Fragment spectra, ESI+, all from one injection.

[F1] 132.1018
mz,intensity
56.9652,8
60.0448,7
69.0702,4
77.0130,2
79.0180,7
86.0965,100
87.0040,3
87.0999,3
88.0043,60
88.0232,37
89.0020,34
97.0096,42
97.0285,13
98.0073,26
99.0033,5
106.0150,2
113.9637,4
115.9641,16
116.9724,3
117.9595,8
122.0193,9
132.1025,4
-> Likely formula C6H13NO2 ([M+H]+, ion C6H14NO2+). Much of the strong signal is not assigned to this ion. Elutes at 316 s.

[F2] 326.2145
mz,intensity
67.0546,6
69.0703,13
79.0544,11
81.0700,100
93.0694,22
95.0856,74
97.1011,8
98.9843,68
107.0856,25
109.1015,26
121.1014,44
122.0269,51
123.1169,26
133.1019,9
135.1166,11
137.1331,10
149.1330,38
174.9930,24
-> Tentatively S-farnesylcysteine, CC(C)=CCCC(C)=CCCC(C)=CCSCC(N)C(=O)O (C18H31NO2S, [M+H]+). Likely class: Prenol lipids. Elutes at 317 s.
Possible structures for C18H31NO2S [M+H]+ (probability): 0.70 S-farnesylcysteine, CC(C)=CCCC(C)=CCCC(C)=CCSCC(N)C(=O)O | 0.08 CC(C)=CCCC(C)=CCCC(C)=CCNC(CS)C(=O)O | 0.22 something else
Annotated peaks: m/z 149.1330 C11H17+ | m/z 137.1331 C10H17+ | m/z 135.1166 C10H15+ | m/z 133.1019 C10H13+ | m/z 123.1169 C9H15+ | m/z 122.0269 C3H8NO2S+ | m/z 121.1014 C9H13+ | m/z 109.1015 C8H13+ | m/z 107.0856 C8H11+ | m/z 97.1011 C7H13+ | m/z 95.0856 C7H11+ | m/z 93.0694 C7H9+ | m/z 81.0700 C6H9+ | m/z 79.0544 C6H7+ | m/z 69.0703 C5H9+ | m/z 67.0546 C5H7+

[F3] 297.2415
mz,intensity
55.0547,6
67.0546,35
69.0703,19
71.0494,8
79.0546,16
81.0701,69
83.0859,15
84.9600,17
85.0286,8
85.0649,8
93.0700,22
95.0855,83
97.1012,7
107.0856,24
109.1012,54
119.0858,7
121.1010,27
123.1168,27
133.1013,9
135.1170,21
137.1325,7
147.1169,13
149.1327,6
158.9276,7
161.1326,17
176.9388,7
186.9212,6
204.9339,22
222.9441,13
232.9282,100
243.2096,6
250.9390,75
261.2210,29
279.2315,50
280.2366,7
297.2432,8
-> Composition C18H33O3+; not identified further. Elutes at 317 s.
Annotated peaks: m/z 297.2432 precursor | m/z 279.2315 C18H31O2+ (loss of H2O) | m/z 261.2210 C18H29O+ (loss of 2 H2O) | m/z 161.1326 C12H17+ | m/z 149.1327 C11H17+ | m/z 147.1169 C11H15+ | m/z 137.1325 C10H17+ | m/z 135.1170 C10H15+ | m/z 133.1013 C10H13+ | m/z 123.1168 C9H15+ | m/z 121.1010 C9H13+ | m/z 119.0858 C9H11+ | m/z 109.1012 C8H13+ | m/z 107.0856 C8H11+ | m/z 97.1012 C7H13+ | m/z 95.0855 C7H11+ | m/z 93.0700 C7H9+ | m/z 85.0649 C5H9O+ | m/z 85.0286 C4H5O2+ | m/z 83.0859 C6H11+ | m/z 81.0701 C6H9+ | m/z 79.0546 C6H7+ | m/z 71.0494 C4H7O+ | m/z 69.0703 C5H9+ | m/z 67.0546 C5H7+ | m/z 55.0547 C4H7+

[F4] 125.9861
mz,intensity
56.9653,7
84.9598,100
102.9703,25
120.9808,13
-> Likely calcium adduct ion: CaC3H4NO2+. Elutes at 319 s.

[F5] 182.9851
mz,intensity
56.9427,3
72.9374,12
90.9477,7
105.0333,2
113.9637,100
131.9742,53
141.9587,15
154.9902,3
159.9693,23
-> Likely inorganic or metal-containing ion. Elutes at 319 s.

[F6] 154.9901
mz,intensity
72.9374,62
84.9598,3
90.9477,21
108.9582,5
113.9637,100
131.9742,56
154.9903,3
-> Likely inorganic or metal-containing ion. Elutes at 320 s.

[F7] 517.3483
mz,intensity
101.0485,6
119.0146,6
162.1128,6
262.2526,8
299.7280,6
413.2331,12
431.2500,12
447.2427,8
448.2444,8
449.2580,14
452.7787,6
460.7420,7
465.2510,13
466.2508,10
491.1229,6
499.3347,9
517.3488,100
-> Ion formula probably C29H50NaO6+. This scan alone may not settle the call. Elutes at 321 s.

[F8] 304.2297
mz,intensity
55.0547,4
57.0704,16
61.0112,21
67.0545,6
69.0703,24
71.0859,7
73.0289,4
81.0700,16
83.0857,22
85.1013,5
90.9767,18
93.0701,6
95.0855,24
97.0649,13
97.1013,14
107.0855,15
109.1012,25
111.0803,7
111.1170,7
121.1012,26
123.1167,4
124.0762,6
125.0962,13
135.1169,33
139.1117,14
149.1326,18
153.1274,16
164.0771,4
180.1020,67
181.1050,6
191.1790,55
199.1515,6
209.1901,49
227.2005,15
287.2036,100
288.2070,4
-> Ion formula probably C16H34NO2S+. This scan alone may not settle the call. Elutes at 325 s.
Annotated peaks: m/z 287.2036 C16H31O2S+ (loss of NH3) | m/z 227.2005 C14H27O2+ (loss of C2H7NS) | m/z 209.1901 C14H25O+ (loss of C2H9NOS) | m/z 199.1515 C12H23S+ | m/z 191.1790 C14H23+ | m/z 153.1274 C10H17O+ | m/z 149.1326 C11H17+ | m/z 139.1117 C9H15O+ | m/z 135.1169 C10H15+ | m/z 125.0962 C8H13O+ | m/z 124.0762 C7H10NO+ | m/z 123.1167 C9H15+ | m/z 121.1012 C9H13+ | m/z 111.1170 C8H15+ | m/z 111.0803 C7H11O+ | m/z 109.1012 C8H13+ | m/z 107.0855 C8H11+ | m/z 97.1013 C7H13+ | m/z 97.0649 C6H9O+ | m/z 95.0855 C7H11+ | m/z 93.0701 C7H9+ | m/z 85.1013 C6H13+ | m/z 83.0857 C6H11+ | m/z 81.0700 C6H9+ | m/z 73.0289 C3H5O2+ | m/z 71.0859 C5H11+ | m/z 69.0703 C5H9+ | m/z 67.0545 C5H7+ | m/z 61.0112 C2H5S+ | m/z 57.0704 C4H9+ | m/z 55.0547 C4H7+

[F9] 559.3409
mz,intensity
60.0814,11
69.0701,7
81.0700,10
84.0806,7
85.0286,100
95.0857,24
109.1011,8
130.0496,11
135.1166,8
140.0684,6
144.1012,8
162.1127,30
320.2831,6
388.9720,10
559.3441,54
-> Fragments with one fitting formula: 162.1127 C7H16NO3+, 135.1166 C10H15+, 130.0496 C5H8NO3+, 109.1011 C8H13+, 95.0857 C7H11+, 85.0286 C4H5O2+, 84.0806 C5H10N+, 81.0700 C6H9+, 69.0701 C5H9+, 60.0814 C3H10N+. Often a marker: 85.0286 (the acylcarnitine marker); isomers are possible. Formula: undetermined. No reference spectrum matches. Elutes at 326 s.

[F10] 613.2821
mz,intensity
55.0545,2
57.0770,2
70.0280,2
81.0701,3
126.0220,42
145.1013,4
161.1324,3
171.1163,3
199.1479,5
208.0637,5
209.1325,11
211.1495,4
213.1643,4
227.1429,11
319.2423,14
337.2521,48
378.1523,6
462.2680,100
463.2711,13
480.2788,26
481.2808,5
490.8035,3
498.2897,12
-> [M+NH4]+ of C26H45NO10S2; a weak lead is 3-Sulfocholyltaurine, CC(CCC(=O)NCCS(=O)(=O)O)C1CCC2C3C(O)CC4CC(OS(=O)(=O)O)CCC4(C)C3CC(O)C12C or something close to it. Likely class: Steroids and steroid derivatives. Elutes at 327 s.
Possible structures for C26H45NO10S2 [M+NH4]+ (probability): 0.28 3-Sulfocholyltaurine, CC(CCC(=O)NCCS(=O)(=O)O)C1CCC2C3C(O)CC4CC(OS(=O)(=O)O)CCC4(C)C3CC(O)C12C | 0.14 CC(CCC(=O)NCCS(=O)(=O)O)C1CCC2C3C(OS(=O)(=O)O)CC4CC(O)CCC4(C)C3CC(O)C12C | 0.03 CC(CCC(=O)NCCS(=O)(=O)O)C1CCC2C3C(O)CC4CC(O)CCC4(C)C3CC(OS(=O)(=O)O)C12C (in silico) | 0.55 something else
Annotated peaks: m/z 498.2897 C23H48NO6S2+ | m/z 480.2788 C22H42NO10+ | m/z 462.2680 C22H40NO9+ | m/z 227.1429 C16H19O+ | m/z 208.0637 C7H14NO4S+ | m/z 199.1479 C15H19+ | m/z 145.1013 C11H13+ | m/z 126.0220 C2H8NO3S+

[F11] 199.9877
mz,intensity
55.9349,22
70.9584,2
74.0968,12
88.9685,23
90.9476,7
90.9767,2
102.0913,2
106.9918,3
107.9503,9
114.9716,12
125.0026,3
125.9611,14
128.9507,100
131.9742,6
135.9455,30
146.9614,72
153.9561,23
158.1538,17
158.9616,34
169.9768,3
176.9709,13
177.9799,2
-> Likely inorganic or metal-containing ion. Elutes at 329 s.

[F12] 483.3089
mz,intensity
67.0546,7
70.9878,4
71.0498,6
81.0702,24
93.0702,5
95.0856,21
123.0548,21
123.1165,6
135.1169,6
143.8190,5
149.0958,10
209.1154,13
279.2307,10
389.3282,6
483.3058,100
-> Likely formula C28H44O5 ([M+Na]+, ion C28H44NaO5+). Likely class: Prenol lipids. This scan alone may not settle the call. Elutes at 330 s.
Annotated peaks: m/z 483.3058 precursor | m/z 279.2307 C16H32NaO2+ | m/z 209.1154 C10H18NaO3+ | m/z 149.0958 C10H13O+ | m/z 135.1169 C10H15+ | m/z 123.1165 C9H15+ | m/z 95.0856 C7H11+ | m/z 93.0702 C7H9+ | m/z 81.0702 C6H9+ | m/z 71.0498 C4H7O+ | m/z 67.0546 C5H7+

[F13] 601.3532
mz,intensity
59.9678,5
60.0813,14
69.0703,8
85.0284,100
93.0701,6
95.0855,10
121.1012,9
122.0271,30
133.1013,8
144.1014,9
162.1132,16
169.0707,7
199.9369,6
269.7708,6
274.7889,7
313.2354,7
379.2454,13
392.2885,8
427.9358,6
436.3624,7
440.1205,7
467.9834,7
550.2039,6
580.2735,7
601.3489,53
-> Fragments with one fitting formula: 162.1132 C7H16NO3+, 133.1013 C10H13+, 121.1012 C9H13+, 95.0855 C7H11+, 93.0701 C7H9+, 85.0284 C4H5O2+, 69.0703 C5H9+, 60.0813 C3H10N+. Often a marker: 85.0284 (the acylcarnitine marker); isomers are possible. Formula: undetermined. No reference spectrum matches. Elutes at 331 s.

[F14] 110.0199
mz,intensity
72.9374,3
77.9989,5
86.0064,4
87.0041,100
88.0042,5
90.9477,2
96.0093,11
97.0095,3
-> Likely magnesium adduct ion: MgC2H4N3O+. This scan alone may not settle the call. Elutes at 332 s.

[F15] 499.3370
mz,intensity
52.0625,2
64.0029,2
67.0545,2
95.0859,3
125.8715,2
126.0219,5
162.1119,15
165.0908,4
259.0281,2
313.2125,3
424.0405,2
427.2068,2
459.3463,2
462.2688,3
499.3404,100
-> Ion formula probably C29H48NaO5+. This scan alone may not settle the call. Elutes at 332 s.

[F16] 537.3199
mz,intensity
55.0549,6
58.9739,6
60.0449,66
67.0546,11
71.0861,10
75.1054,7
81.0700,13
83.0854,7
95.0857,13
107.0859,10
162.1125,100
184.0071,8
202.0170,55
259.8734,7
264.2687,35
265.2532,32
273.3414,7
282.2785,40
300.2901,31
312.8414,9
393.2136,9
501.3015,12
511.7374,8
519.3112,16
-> Precursor loses H2O to 519.3112. Fragments with one fitting formula: 162.1125 C7H16NO3+, 107.0859 C8H11+, 95.0857 C7H11+, 83.0854 C6H11+, 81.0700 C6H9+, 71.0861 C5H11+, 67.0546 C5H7+, 60.0449 C2H6NO+, 55.0549 C4H7+. Candidate ion formulas, none certain: C25H49N2O8S+ 0.30. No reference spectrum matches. Elutes at 333 s.
